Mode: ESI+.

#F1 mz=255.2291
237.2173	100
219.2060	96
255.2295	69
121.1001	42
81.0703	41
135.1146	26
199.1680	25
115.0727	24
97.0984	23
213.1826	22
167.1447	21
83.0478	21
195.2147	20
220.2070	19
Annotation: Tentative composition C16H31O2+. Retention time: 7.5 min.

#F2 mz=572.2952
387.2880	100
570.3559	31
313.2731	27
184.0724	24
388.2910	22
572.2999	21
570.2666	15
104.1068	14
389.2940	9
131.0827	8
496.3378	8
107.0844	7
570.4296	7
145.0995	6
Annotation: Tentative composition C28H47NO9P+. Likely class: Glycerophospholipids. Estimated probability 0.75. Retention time: 7.5 min.
Peak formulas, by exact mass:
  m/z 104.1068 C5H14NO+
  m/z 107.0844 C8H11+
  m/z 131.0827 C10H11+
  m/z 145.0995 C11H13+
  m/z 387.2880 C25H39O3+ (loss of C3H8NO6P)

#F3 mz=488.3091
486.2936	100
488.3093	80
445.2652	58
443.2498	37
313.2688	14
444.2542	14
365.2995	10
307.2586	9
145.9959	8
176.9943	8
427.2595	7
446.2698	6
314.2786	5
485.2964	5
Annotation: The ion is C23H48NNaO6P+. Likely class: Glycerophospholipids. Estimated probability 0.98. Retention time: 7.9 min.
Peak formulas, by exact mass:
  m/z 145.9959 C2H6NNaO3P+
  m/z 313.2688 C19H37O3+ (loss of C4H11NNaO3P)
  m/z 365.2995 C21H42NaO3+ (loss of C2H6NO3P)
  m/z 443.2498 C21H41NaO6P+ (loss of C2H7N)
  m/z 445.2652 C21H43NaO6P+ (loss of C2H5N)
  m/z 488.3093 C23H48NNaO6P+ (precursor)

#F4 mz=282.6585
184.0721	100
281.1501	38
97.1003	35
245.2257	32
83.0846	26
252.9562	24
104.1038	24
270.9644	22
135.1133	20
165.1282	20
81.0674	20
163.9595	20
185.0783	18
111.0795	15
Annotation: Not annotated. Retention time: 8.0 min.

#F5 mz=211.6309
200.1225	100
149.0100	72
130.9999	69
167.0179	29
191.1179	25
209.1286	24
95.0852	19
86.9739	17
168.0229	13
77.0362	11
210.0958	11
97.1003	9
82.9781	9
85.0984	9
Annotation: No annotation. Retention time: 9.3 min.

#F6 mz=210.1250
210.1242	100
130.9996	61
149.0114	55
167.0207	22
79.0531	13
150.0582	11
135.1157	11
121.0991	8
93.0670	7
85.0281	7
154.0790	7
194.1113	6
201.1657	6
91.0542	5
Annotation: Fragments with one fitting formula: 135.1157 C10H15+, 91.0542 C7H7+, 85.0281 C4H5O2+. Retention time: 9.4 min.

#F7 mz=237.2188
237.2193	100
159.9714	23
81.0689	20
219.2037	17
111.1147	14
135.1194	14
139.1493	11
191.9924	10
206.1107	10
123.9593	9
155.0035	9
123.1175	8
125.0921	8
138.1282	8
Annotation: Tentative composition C16H29O+. A better scan would help confirm this. Retention time: 9.5 min.

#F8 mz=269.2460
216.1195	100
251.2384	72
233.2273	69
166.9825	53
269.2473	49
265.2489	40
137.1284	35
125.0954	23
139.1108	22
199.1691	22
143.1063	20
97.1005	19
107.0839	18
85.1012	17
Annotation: Tentative composition C17H33O2+. Much of the strong signal is not assigned to this ion. Retention time: 10.0 min.

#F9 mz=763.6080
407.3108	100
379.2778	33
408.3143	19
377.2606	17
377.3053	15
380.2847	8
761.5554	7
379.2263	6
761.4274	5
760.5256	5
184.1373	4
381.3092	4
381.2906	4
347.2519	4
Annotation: Tentatively the lipid PC 34:0 (C42H84NO8P, [M+H]+). What was isolated is the M+1 isotope of that ion. Estimated probability 0.69. Retention time: 10.8 min.

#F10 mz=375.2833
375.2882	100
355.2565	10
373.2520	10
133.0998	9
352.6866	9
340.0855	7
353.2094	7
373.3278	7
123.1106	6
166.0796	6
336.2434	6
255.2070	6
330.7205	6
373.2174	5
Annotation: Tentative composition C24H39O3+. A better scan would help confirm this. Retention time: 10.9 min.

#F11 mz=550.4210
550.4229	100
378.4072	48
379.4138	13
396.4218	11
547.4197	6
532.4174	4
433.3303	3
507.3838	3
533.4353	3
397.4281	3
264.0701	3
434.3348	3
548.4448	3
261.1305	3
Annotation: Tentative composition C29H61NO6P+. Estimated probability 0.69. Retention time: 11.5 min.
Peak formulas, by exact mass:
  m/z 378.4072 C26H52N+ (loss of C3H9O6P)
  m/z 434.3348 C23H49NO4P+ (loss of C6H12O2)
  m/z 550.4229 C29H61NO6P+ (precursor)

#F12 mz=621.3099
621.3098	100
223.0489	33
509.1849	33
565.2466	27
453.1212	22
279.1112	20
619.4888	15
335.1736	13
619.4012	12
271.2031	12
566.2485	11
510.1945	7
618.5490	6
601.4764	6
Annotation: C33H51O7P2+; most likely C33H50O7P2 as [M+H]+. No structure assigned. A better scan would help confirm this. Estimated probability 0.81. Retention time: 11.7 min.
Peak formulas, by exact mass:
  m/z 271.2031 C19H27O+
  m/z 453.1212 C21H27O7P2+ (loss of C12H24)
  m/z 509.1849 C25H35O7P2+ (loss of C8H16)
  m/z 565.2466 C29H43O7P2+ (loss of C4H8)
  m/z 621.3098 C33H51O7P2+ (precursor)

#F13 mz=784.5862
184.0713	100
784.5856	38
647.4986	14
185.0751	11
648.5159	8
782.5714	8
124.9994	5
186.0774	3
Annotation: C44H83NO8P+; most likely C44H82NO8P as [M+H]+. No structure assigned. Likely class: Glycerophospholipids. Estimated probability 0.82. Retention time: 12.2 min.
Peak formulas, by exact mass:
  m/z 124.9994 C2H6O4P+
  m/z 184.0713 C5H15NO4P+
  m/z 784.5856 C44H83NO8P+ (precursor)

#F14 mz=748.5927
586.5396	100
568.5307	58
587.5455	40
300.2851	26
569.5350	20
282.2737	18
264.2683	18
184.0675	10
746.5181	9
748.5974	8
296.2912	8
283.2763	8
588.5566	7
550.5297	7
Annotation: C41H82NO10+; most likely C41H81NO10 as [M+H]+. No structure assigned. Estimated probability 0.86. Retention time: 12.2 min.
Peak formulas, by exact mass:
  m/z 264.2683 C18H34N+
  m/z 282.2737 C18H36NO+
  m/z 296.2912 C19H38NO+
  m/z 300.2851 C18H38NO2+
  m/z 550.5297 C39H68N+ (loss of C2H14O10)
  m/z 586.5396 C35H72NO5+ (loss of C6H10O5)

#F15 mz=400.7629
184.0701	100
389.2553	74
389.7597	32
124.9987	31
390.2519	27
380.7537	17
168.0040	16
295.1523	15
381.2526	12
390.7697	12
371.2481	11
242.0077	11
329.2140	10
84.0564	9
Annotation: Precursor loses HF to 380.7537. Retention time: 12.6 min.

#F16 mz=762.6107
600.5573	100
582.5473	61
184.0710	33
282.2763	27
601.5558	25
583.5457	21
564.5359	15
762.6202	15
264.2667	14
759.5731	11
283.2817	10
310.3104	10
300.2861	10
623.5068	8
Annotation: Precursor loses C6H10O5 to 600.5573, C6H12O6 to 582.5473. Retention time: 12.7 min.

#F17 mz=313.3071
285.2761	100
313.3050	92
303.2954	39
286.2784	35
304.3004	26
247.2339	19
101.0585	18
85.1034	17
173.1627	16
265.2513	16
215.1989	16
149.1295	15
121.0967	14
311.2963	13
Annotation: C20H41O2+; most likely C20H40O2 as [M+H]+. No structure assigned. Retention time: 13.0 min.

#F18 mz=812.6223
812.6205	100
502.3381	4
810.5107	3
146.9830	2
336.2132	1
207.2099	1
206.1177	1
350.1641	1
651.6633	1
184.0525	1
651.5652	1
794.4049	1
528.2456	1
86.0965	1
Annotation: Probably HexCer 38:0;O4, C44H87NO10, as [M+Na]+. This ion alone may not settle the call. Estimated probability 0.84. Retention time: 13.5 min.
Peak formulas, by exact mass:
  m/z 86.0965 C5H12N+
  m/z 207.2099 C15H27+
  m/z 812.6205 C44H87NNaO10+ (precursor)

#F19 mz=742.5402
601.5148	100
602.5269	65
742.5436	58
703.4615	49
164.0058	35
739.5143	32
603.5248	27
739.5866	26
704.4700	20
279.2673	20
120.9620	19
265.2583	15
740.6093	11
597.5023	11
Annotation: Precursor loses C2H8NO4P to 601.5148. Retention time: 13.8 min.

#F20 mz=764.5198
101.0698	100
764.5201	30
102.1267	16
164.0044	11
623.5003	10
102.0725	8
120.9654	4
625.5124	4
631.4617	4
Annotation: Tentative composition C43H75NO8P+. A better scan would help confirm this. Much of the strong signal is not assigned to this ion. Retention time: 13.9 min.

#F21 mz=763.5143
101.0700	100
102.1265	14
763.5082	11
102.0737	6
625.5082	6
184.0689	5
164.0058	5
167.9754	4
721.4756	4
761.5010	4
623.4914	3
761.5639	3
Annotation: Fragments with one fitting formula: 102.1265 C6H16N+, 101.0700 C4H9N2O+. Retention time: 13.9 min.

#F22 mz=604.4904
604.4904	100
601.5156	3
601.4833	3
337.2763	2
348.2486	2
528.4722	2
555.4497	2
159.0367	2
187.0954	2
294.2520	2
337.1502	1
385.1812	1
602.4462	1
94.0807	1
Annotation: Tentative composition C37H66NO5+. Retention time: 14.2 min.

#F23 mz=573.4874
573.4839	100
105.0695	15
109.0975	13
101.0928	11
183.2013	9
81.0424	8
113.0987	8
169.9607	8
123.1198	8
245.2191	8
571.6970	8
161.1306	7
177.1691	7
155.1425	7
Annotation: Fragments with one fitting formula: 105.0695 C8H9+. Retention time: 14.2 min.

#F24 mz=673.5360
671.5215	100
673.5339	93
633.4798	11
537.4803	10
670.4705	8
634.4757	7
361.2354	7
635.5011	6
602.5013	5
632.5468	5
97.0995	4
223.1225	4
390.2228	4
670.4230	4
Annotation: Tentative composition C40H74NaO6+. This ion alone may not settle the call. Retention time: 14.5 min.

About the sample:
Organism or sample type: Mus musculus
Mass spectrometer: maXis
Preparation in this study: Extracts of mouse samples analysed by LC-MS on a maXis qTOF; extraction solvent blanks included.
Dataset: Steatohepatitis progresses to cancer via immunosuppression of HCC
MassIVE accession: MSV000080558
